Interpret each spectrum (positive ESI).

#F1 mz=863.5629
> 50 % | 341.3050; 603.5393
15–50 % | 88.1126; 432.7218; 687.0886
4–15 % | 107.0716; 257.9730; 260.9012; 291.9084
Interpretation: Best ion formula, uncertain: C45H84O13P+. Another ion of the same compound would help confirm this.

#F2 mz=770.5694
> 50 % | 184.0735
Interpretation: Best ion formula, uncertain: C43H81NO8P+.
Peak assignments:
- 184.0735 = C5H15NO4P+

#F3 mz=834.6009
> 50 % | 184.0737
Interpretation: Likely the lipid PC 40:6 (C48H84NO8P, [M+H]+).
Peak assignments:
- 184.0737 = C5H15NO4P+

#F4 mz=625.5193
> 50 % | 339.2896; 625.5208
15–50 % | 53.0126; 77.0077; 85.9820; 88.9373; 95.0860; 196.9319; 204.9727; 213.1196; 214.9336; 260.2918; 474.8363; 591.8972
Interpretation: The ion is C39H70NaO4+. Another ion of the same compound would help confirm this. Much of the strong signal is not assigned to this ion.

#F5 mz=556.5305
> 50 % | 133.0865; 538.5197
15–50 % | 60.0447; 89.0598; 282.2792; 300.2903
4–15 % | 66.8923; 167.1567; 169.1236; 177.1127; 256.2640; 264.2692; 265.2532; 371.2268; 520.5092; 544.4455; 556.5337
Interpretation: Likely the lipid Cer 34:0;O3 (C34H69NO4, [M+H]+).
Peak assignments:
- 60.0447 = C2H6NO+
- 256.2640 = C16H34NO+
- 264.2692 = C18H34N+
- 265.2532 = C18H33O+
- 282.2792 = C18H36NO+
- 300.2903 = C18H38NO2+
- 520.5092 = C34H66NO2+
- 538.5197 = C34H68NO3+
- 556.5337 = C34H70NO4+ (precursor)

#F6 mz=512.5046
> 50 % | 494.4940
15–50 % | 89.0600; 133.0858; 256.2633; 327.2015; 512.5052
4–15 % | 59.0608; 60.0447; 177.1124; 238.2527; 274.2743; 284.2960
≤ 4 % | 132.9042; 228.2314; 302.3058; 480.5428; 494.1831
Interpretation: Ion C32H66NO3+, likely [M+H]+ of C32H65NO3; structure open. Class: Sphingolipids.
Peak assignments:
- 60.0447 = C2H6NO+
- 238.2527 = C16H32N+
- 256.2633 = C16H34NO+
- 274.2743 = C16H36NO2+
- 284.2960 = C18H38NO+
- 494.4940 = C32H64NO2+
- 512.5052 = C32H66NO3+ (precursor)

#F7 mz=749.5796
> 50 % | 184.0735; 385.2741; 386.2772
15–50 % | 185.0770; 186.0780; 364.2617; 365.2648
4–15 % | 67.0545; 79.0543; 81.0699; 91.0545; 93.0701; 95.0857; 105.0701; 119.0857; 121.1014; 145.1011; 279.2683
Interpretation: Low-mass fragments fit 145.1011 C11H13+, 121.1014 C9H13+, 119.0857 C9H11+, 105.0701 C8H9+, 95.0857 C7H11+, 93.0701 C7H9+, 91.0545 C7H7+, 81.0699 C6H9+, 79.0543 C6H7+, 67.0545 C5H7+.

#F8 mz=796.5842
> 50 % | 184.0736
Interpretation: Ion C45H83NO8P+, likely [M+H]+ of C45H82NO8P; structure open. Class: Glycerophospholipids. A better scan would help confirm this.
Peak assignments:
- 184.0736 = C5H15NO4P+

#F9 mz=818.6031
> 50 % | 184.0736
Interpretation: Best ion formula, uncertain: C43H85N3O9P+. A better scan would help confirm this.
Peak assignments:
- 184.0736 = C5H15NO4P+

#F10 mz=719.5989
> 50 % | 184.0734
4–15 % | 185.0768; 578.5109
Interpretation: Likely the lipid SM 35:1;O2 (C40H81N2O6P, [M+H]+). What was isolated is the M+2 isotope of that ion.

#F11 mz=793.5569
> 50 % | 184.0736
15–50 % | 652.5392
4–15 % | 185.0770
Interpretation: Best ion formula, uncertain: C45H79NO8P+. Class: Glycerophospholipids. What was isolated is the M+1 isotope of that ion.

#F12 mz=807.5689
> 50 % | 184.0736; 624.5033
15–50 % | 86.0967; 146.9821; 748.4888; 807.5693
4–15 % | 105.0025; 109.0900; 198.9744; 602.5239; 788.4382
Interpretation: Best ion formula, uncertain: C45H80N2O8P+. Another ion of the same compound would help confirm this.
Peak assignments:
- 86.0967 = C5H12N+
- 184.0736 = C5H15NO4P+
- 807.5693 = C45H80N2O8P+ (precursor)

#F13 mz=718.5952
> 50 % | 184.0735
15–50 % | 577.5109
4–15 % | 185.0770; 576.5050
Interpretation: Lipid SM 35:1;O2 (C40H81N2O6P, [M+H]+); chains and positions are not fixed. What was isolated is the M+1 isotope of that ion.

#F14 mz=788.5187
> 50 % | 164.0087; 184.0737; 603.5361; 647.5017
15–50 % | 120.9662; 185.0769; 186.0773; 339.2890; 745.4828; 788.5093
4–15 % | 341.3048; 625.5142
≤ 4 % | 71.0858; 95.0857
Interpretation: Best ion formula, uncertain: C43H76NNaO8P+.
Peak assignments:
- 164.0087 = C2H8NNaO4P+
- 186.0773 = C8H12NO4+
- 341.3048 = C21H41O3+
- 603.5361 = C39H71O4+
- 647.5017 = C41H68NaO4+

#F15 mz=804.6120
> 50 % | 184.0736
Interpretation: Ion C44H87NO9P+, likely [M+H]+ of C44H86NO9P; structure open. Class: Glycerophospholipids.
Peak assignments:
- 184.0736 = C5H15NO4P+

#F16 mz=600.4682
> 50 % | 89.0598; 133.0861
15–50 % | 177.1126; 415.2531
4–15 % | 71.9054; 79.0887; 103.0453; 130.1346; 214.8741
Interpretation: Likely Polidocanol, CCCCCCCCCCCCOCCOCCOCCOCCOCCOCCOCCOCCOCCO or a close isomer (C30H62O10, [M+NH4]+).
Peak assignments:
- 89.0598 = C4H9O2+
- 133.0861 = C6H13O3+
- 177.1126 = C8H17O4+
- 415.2531 = C18H39O10+
Candidates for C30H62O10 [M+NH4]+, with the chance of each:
- Polidocanol, CCCCCCCCCCCCOCCOCCOCCOCCOCCOCCOCCOCCOCCO (83%)
- not listed (17%)

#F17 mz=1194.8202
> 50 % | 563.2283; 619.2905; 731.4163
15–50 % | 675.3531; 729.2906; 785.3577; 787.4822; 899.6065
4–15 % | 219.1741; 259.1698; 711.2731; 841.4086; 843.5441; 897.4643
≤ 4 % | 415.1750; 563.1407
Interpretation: Best ion formula, uncertain: C73H112NO12+.
Peak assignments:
- 219.1741 = C15H23O+
- 259.1698 = C17H23O2+
- 675.3531 = C40H51O9+
- 729.2906 = C41H45O12+
- 731.4163 = C44H59O9+
- 785.3577 = C45H53O12+
- 843.5441 = C52H75O9+
- 899.6065 = C56H83O9+

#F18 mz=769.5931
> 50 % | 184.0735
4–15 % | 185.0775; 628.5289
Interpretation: Likely the lipid PC O-36:4 (C44H82NO7P, [M+H]+). What was isolated is the M+1 isotope of that ion.

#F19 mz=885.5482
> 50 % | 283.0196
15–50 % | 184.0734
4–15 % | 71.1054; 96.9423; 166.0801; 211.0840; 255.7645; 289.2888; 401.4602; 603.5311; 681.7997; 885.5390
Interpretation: Ion C45H83NaO13P+, likely [M+Na]+ of C45H83O13P; structure open. Class: Glycerophospholipids.
Peak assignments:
- 184.0734 = C9H12O4+•
- 283.0196 = C6H13NaO9P+
- 289.2888 = C21H37+
- 603.5311 = C37H72NaO4+
- 885.5390 = C45H83NaO13P+ (precursor)

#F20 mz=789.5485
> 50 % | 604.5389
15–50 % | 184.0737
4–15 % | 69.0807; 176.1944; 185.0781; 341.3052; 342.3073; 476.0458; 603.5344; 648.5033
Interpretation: The ion is C42H79NO10P+. What was isolated is the M+1 isotope of that ion.

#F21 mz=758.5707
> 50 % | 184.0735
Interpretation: Best ion formula, uncertain: C42H81NO8P+. Class: Glycerophospholipids.
Peak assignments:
- 184.0735 = C5H15NO4P+

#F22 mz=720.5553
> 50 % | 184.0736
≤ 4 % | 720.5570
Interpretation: Lipid PC 31:0 (C39H78NO8P, [M+H]+); chains and positions are not fixed.
Peak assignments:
- 184.0736 = C5H15NO4P+
- 720.5570 = C39H79NO8P+ (precursor)

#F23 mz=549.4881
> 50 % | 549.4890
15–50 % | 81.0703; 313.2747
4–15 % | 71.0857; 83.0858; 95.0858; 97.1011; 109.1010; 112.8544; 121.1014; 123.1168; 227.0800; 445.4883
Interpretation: Ion C35H65O4+, likely [M+H-H2O]+ of C35H66O5; structure open. A better scan would help confirm this.
Peak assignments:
- 71.0857 = C5H11+
- 81.0703 = C6H9+
- 83.0858 = C6H11+
- 95.0858 = C7H11+
- 97.1011 = C7H13+
- 109.1010 = C8H13+
- 121.1014 = C9H13+
- 123.1168 = C9H15+
- 313.2747 = C19H37O3+
- 549.4890 = C35H65O4+ (precursor)

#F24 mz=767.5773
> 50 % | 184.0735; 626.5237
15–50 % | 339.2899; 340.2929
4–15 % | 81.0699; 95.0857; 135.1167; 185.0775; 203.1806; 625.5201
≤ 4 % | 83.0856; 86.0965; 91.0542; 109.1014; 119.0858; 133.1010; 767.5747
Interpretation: Best ion formula, uncertain: C44H81NO7P+. What was isolated is the M+1 isotope of that ion.

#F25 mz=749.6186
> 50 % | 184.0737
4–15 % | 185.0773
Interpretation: Likely the lipid SM 36:0;O3 (C41H85N2O7P, [M+H]+).
Peak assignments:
- 184.0737 = C5H15NO4P+

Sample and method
Sample origin: Homo sapiens
Acquired on: Thermo Q Exactive Orbitrap
Study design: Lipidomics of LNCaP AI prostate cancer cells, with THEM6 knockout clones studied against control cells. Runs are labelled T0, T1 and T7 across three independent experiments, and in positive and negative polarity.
Extract: butanol-methanol (1:1)
Strain: LNCaP AI
Method: positive polarity, reversed-phase C18
Material: LNCaP AI cells
This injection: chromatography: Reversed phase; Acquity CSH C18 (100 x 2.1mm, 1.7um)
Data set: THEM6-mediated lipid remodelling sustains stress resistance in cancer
